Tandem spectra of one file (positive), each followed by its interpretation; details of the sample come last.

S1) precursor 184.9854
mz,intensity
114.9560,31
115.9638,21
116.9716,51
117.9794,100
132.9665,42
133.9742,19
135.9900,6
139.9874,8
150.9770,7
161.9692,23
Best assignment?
Likely inorganic or metal-containing ion. (p = 0.80). RT 1.5 min.

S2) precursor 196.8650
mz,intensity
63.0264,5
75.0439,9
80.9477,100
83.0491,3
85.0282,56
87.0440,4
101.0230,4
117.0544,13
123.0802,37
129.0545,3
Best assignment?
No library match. No formula scored well. RT 1.2 min.

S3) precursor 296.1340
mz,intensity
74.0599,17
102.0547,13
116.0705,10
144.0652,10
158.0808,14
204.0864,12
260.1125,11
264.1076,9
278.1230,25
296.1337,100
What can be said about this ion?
C11H22NO8+; most likely C11H21NO8 as [M+H]+. No structure assigned. (p = 0.86). RT 1.3 min.
Annotated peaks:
  74.0599 C3H8NO+
  102.0547 C4H8NO2+
  116.0705 C5H10NO2+
  144.0652 C6H10NO3+
  158.0808 C7H12NO3+
  204.0864 C8H14NO5+ loss of C3H8O3
  260.1125 C11H18NO6+ loss of 2 H2O
  264.1076 C10H18NO7+ loss of CH4O
  278.1230 C11H20NO7+ loss of H2O
  296.1337 precursor

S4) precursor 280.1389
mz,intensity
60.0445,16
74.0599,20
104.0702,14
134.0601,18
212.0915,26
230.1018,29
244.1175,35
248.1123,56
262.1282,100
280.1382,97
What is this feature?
C11H22NO7+; most likely C11H21NO7 as [M+H]+. No structure assigned. (p = 0.84). RT 1.3 min.
Annotated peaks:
  60.0445 C2H6NO+
  74.0599 C3H8NO+
  104.0702 C4H10NO2+
  134.0601 C8H8NO+
  212.0915 C10H14NO4+ loss of CH8O3
  230.1018 C10H16NO5+ loss of CH6O2
  244.1175 C11H18NO5+ loss of 2 H2O
  248.1123 C10H18NO6+ loss of CH4O
  262.1282 C11H20NO6+ loss of H2O
  280.1382 precursor

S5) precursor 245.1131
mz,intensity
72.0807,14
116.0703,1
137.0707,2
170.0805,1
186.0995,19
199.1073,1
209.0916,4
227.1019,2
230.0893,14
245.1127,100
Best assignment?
Likely Palythine, COC1=C(NCC(=O)O)CC(O)(CO)CC1=N (C10H16N2O5, [M+H]+). Likely class: Carboxylic acids and derivatives. (p = 0.76). RT 1.4 min.
Annotated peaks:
  72.0807 C4H10N+
  116.0703 C5H10NO2+
  137.0707 C7H9N2O+
  170.0805 C8H12NO3+ (*C1=C(OC)C(=N)CC(O)(CO)C1)
  199.1073 C9H15N2O3+ loss of CH2O2
  209.0916 C10H13N2O3+ loss of 2 H2O
  227.1019 C10H15N2O4+ loss of H2O
  230.0893 C9H14N2O5+•
  245.1127 precursor
Ranked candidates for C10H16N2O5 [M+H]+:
  Palythine, COC1=C(NCC(=O)O)CC(O)(CO)CC1=N 0.76
  not listed 0.24

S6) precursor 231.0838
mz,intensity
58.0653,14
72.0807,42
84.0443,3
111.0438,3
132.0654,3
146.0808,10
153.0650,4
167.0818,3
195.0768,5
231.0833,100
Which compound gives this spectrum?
Tentative composition C8H16NaO6+. This scan alone may not settle the call. RT 1.3 min.

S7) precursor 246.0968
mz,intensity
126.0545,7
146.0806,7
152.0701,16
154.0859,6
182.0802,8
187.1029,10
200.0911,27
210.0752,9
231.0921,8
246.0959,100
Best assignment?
C10H16NO6+; most likely C10H15NO6 as [M+H]+. No structure assigned. (p = 0.79). RT 1.4 min.
Annotated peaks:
  126.0545 C6H8NO2+
  146.0806 C6H12NO3+
  152.0701 C8H10NO2+ loss of C2H6O4
  154.0859 C8H12NO2+ loss of C2H4O4
  182.0802 C9H12NO3+ loss of CH2O2 + H2O
  200.0911 C9H14NO4+ loss of CH2O2
  210.0752 C10H12NO4+ loss of 2 H2O
  246.0959 precursor

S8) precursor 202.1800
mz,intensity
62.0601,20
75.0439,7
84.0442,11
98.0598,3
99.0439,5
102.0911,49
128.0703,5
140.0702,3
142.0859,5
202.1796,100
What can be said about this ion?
C11H24NO2+; most likely C11H23NO2 as [M+H]+. No structure assigned. This scan alone may not settle the call. (p = 0.71). RT 1.4 min.
Annotated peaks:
  62.0601 C2H8NO+
  75.0439 C3H7O2+
  84.0442 C4H6NO+
  98.0598 C5H8NO+
  99.0439 C5H7O2+
  102.0911 C5H12NO+
  202.1796 precursor

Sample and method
Source given for the study: environmental samples
Method: laboratory 16
Material: algae extract 5% in marine DOM
Extract: PPL solid-phase extraction
Study: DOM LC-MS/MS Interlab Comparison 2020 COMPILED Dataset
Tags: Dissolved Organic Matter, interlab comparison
